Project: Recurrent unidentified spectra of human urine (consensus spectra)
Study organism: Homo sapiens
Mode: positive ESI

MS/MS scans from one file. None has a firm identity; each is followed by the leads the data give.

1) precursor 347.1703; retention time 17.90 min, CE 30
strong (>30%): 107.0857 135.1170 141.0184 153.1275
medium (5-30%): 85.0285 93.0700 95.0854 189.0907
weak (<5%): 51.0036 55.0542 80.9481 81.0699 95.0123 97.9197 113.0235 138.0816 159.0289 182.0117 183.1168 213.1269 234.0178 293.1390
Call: Ion C16H27O8+, likely [M+H]+ of C16H26O8; structure open. Confidence 0.84.
Peak assignments: 55.0542 C4H7+; 81.0699 C6H9+; 85.0285 C4H5O2+; 93.0700 C7H9+; 95.0854 C7H11+; 107.0857 C8H11+; 113.0235 C5H5O3+; 135.1170 C10H15+; 141.0184 C6H5O4+; 153.1275 C10H17O+ (loss of C6H10O7); 159.0289 C6H7O5+ (loss of C10H20O3); 183.1168 C14H15+ (loss of C2H12O8); 189.0907 C12H13O2+ (loss of C4H14O6); 213.1269 C15H17O+ (loss of CH10O7); 293.1390 C16H21O5+ (loss of 3 H2O)

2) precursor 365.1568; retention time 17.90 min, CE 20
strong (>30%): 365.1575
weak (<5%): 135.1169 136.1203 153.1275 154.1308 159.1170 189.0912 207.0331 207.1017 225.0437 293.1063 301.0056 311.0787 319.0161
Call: Small ions: 159.1170 C12H15+, 153.1275 C10H17O+, 135.1169 C10H15+.

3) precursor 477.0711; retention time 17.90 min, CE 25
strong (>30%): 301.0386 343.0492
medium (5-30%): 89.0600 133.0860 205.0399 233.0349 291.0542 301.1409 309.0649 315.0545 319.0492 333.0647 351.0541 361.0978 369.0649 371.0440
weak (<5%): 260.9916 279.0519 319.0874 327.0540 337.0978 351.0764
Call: Precursor loses C6H8O6 to 301.0386. Small ions: 133.0860 C6H13O3+, 89.0600 C4H9O2+.

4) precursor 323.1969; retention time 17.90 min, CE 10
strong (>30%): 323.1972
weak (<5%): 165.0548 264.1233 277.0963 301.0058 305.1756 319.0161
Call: The ion is C17H27N2O4+. A better scan would help confirm this.

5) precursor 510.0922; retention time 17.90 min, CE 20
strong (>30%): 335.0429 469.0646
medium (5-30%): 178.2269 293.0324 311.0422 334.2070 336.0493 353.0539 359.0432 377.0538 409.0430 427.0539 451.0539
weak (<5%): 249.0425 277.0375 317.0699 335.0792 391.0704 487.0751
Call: Ranked ion formulas (unconfirmed): C18H24NO14S+ (86% of fragment height).

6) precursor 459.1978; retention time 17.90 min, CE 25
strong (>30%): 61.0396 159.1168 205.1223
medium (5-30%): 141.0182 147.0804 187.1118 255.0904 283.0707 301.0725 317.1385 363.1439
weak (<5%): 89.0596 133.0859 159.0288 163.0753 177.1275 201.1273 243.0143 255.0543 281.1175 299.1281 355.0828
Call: Ranked ion formulas (unconfirmed): C20H31N2O10+ (84% of fragment height). If C20H31N2O10+: main product ions: 363.1439 C19H23O7+, 317.1385 C18H21O5+, 299.1281 C18H19O4+, 205.1223 C13H17O2+, 187.1118 C13H15O+, 159.1168 C12H15+, 147.0804 C10H11O+, 141.0182 C6H5O4+.

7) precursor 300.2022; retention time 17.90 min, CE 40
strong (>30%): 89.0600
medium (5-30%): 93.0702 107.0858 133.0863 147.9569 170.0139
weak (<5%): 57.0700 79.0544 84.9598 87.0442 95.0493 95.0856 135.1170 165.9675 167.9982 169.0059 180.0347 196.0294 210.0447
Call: [M+NH4]+ of C12H26O7, probably Hexaethylene glycol, OCCOCCOCCOCCOCCOCCO. Confidence 0.86.
Peak assignments: 89.0600 C4H9O2+; 93.0702 C7H9+; 107.0858 C8H11+ (loss of C4H19NO7); 133.0863 C6H13O3+ (loss of C6H17NO4)
Possible structures for C12H26O7 [M+NH4]+ (probability): Hexaethylene glycol, OCCOCCOCCOCCOCCOCCO 0.86; not listed 0.14

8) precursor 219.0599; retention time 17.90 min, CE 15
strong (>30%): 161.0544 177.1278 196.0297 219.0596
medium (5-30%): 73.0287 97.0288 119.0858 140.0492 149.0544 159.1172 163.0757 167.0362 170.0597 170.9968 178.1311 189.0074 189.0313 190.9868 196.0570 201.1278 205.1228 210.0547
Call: Small ions: 119.0858 C9H11+, 73.0287 C3H5O2+.

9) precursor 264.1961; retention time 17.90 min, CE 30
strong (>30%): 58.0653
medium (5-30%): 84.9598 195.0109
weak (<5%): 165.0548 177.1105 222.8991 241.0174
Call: [M+H]+ of C16H25NO2; a weak lead is Tramadol, COc1cccc(C2(O)CCCCC2CN(C)C)c1 or something close to it. Confidence 0.60.
Peak assignments: 58.0653 C3H8N+
Possible structures for C16H25NO2 [M+H]+ (probability): Tramadol, COc1cccc(C2(O)CCCCC2CN(C)C)c1 0.36; Desvenlafaxine, CN(C)CC(c1ccc(O)cc1)C1(O)CCCCC1 0.10; CC1CCCC(CN(C)C)C1(O)c1cccc(O)c1 0.07; 3-[2-[(dimethylamino)methyl]-1-methoxycyclohexyl]phenol, COC1(c2cccc(O)c2)CCCCC1CN(C)C 0.03; CC1CCC(CN(C)C)C(O)(c2cccc(O)c2)C1 0.03; not listed 0.41

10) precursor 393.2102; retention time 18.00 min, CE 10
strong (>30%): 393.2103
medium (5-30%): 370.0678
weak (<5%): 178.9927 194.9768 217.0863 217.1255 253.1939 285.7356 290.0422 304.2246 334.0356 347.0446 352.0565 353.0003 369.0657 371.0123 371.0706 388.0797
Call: The ion is C16H34NaO9+. This ion alone may not settle the call.

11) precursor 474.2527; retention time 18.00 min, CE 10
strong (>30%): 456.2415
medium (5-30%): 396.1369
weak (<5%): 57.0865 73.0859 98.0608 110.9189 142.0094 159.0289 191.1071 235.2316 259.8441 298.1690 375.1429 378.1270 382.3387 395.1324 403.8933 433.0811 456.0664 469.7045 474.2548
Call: Precursor loses H2O to 456.2415. Ranked ion formulas (unconfirmed): C23H40NO7S+ (37% of fragment height).

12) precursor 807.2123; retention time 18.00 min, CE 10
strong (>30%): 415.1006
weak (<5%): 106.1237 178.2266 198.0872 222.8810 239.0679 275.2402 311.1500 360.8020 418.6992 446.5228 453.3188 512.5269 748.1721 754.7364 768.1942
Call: Best ion formula, uncertain: C38H40NaO18+. A better scan would help confirm this. Confidence 0.80.
Peak assignments: 415.1006 C19H20NaO9+

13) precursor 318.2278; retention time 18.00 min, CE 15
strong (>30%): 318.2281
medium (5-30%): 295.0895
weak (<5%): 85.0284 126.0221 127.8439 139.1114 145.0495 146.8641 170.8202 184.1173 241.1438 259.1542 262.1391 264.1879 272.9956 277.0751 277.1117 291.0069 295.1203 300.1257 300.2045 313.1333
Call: The ion is C16H32NO5+. A better scan would help confirm this.

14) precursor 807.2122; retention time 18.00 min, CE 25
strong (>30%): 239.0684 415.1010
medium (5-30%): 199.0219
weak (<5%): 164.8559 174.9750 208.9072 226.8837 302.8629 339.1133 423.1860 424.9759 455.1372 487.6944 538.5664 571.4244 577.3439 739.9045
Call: Best ion formula, uncertain: C38H40NaO18+. Confidence 0.81.
Peak assignments: 199.0219 C6H8NaO6+; 239.0684 C13H12NaO3+; 415.1010 C19H20NaO9+
Possible structures for C19H20O9 [2M+Na]+ (probability): O=C(O)C1OC(OCCC=Cc2cc3ccccc3c(=O)o2)C(O)C(O)C1O 0.15; CCC=Cc1cc2ccc(OC3OC(C(=O)O)C(O)C(O)C3O)cc2c(=O)o1 0.10; CCC=Cc1cc2cc(OC3OC(C(=O)O)C(O)C(O)C3O)ccc2c(=O)o1 0.07; not listed 0.68

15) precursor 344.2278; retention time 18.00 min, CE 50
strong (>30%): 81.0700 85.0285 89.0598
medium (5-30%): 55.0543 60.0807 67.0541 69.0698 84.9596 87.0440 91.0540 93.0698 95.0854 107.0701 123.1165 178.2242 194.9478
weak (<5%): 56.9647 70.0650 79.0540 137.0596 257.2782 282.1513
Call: Tentatively heptaethylene glycol, OCCOCCOCCOCCOCCOCCOCCO (C14H30O8, [M+NH4]+). Confidence 0.61.
Peak assignments: 55.0543 C4H7+; 67.0541 C5H7+; 69.0698 C5H9+; 79.0540 C6H7+; 81.0700 C6H9+; 85.0285 C4H5O2+; 87.0440 C4H7O2+; 89.0598 C4H9O2+; 91.0540 C7H7+; 93.0698 C7H9+; 95.0854 C7H11+; 107.0701 C4H11O3+; 123.1165 C9H15+; 137.0596 C8H9O2+
Possible structures for C14H30O8 [M+NH4]+ (probability): heptaethylene glycol, OCCOCCOCCOCCOCCOCCOCCO 0.61; not listed 0.39

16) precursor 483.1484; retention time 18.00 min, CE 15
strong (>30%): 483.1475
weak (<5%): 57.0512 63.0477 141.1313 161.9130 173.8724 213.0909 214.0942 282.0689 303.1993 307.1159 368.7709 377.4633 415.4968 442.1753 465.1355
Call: The ion is C20H28NaO12+. A better scan would help confirm this.

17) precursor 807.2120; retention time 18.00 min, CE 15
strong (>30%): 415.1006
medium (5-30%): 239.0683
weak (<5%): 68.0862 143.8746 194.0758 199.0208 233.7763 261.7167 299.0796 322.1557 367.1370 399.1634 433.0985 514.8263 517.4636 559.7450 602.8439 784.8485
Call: Best ion formula, uncertain: C38H40NaO18+. Confidence 0.81.
Peak assignments: 239.0683 C13H12NaO3+; 415.1006 C19H20NaO9+

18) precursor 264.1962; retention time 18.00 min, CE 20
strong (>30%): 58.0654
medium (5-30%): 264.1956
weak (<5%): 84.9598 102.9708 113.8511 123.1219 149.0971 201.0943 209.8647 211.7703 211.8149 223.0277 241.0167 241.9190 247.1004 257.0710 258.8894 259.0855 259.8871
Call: Ion C16H26NO2+, likely [M+H]+ of C16H25NO2; structure open. A better scan would help confirm this. Confidence 0.83.
Peak assignments: 58.0654 C3H8N+; 264.1956 C16H26NO2+ precursor

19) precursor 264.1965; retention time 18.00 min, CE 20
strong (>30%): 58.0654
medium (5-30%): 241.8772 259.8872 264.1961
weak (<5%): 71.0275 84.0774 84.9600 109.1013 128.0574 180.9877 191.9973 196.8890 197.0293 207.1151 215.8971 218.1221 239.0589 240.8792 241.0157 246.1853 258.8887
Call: Ion C16H26NO2+, likely [M+H]+ of C16H25NO2; structure open. A better scan would help confirm this. Confidence 0.83.
Peak assignments: 58.0654 C3H8N+; 264.1961 C16H26NO2+ precursor

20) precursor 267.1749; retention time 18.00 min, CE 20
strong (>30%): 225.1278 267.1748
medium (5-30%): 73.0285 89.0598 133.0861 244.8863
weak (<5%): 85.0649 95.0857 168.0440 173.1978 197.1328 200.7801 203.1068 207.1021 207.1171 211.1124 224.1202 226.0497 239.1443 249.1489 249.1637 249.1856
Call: Best ion formula, uncertain: C19H23O+. Confidence 0.71.
Peak assignments: 85.0649 C5H9O+ (loss of C14H14); 95.0857 C7H11+ (loss of C12H12O); 197.1328 C15H17+ (loss of C4H6O); 207.1171 C16H15+ (loss of C3H8O); 211.1124 C15H15O+ (loss of C4H8); 225.1278 C16H17O+ (loss of C3H6); 239.1443 C17H19O+ (loss of C2H4); 249.1637 C19H21+ (loss of H2O); 267.1748 C19H23O+ precursor

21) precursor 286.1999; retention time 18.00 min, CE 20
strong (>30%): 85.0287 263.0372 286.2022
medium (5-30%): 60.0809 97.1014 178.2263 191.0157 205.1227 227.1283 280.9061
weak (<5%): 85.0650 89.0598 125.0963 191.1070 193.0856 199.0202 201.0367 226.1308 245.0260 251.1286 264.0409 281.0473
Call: Small ions: 125.0963 C8H13O+, 97.1014 C7H13+, 89.0598 C4H9O2+, 85.0650 C5H9O+, 85.0287 C4H5O2+, 60.0809 C3H10N+.

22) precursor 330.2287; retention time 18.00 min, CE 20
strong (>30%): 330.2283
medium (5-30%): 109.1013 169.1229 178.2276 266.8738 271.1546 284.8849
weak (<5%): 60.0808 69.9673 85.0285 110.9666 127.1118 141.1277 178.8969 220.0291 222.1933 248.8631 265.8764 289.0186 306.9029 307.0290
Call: Best ion formula, uncertain: C17H32NO5+. A better scan would help confirm this.
